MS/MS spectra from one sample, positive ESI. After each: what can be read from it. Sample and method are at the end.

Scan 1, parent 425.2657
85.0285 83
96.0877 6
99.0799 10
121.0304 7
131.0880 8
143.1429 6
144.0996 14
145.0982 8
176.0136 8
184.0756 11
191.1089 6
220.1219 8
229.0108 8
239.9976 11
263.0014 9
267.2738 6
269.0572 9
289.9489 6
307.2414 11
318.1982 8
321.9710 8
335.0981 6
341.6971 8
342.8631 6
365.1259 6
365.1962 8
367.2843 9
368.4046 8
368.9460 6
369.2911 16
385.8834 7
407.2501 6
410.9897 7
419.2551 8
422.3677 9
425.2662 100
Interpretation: Tentative composition C25H38NaO4+. This ion alone may not settle the call. Elutes at 570 s.

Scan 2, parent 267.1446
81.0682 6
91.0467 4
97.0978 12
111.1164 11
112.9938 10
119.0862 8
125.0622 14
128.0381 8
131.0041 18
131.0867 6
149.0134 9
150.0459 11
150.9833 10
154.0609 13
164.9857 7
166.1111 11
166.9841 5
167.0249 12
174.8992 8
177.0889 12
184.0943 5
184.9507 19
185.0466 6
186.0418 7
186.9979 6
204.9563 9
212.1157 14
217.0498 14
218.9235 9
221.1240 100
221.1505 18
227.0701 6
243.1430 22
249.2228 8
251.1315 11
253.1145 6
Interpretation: By mass alone: 131.0867 C10H11+, 111.1164 C8H15+. Formula: undetermined. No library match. Elutes at 574 s.

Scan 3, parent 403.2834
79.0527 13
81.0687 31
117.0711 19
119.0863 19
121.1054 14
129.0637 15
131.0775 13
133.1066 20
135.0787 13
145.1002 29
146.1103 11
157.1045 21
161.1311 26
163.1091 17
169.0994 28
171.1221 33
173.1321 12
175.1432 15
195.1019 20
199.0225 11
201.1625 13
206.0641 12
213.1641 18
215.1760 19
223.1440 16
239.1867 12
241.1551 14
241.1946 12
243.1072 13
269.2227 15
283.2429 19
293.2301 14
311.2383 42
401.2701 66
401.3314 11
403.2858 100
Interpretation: Tentative composition C25H39O4+. Elutes at 571 s.

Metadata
Organism or sample type: Mus musculus
Instrument: maXis
Material: fetal liver
Treatment: saline, no Streptococcus
Project: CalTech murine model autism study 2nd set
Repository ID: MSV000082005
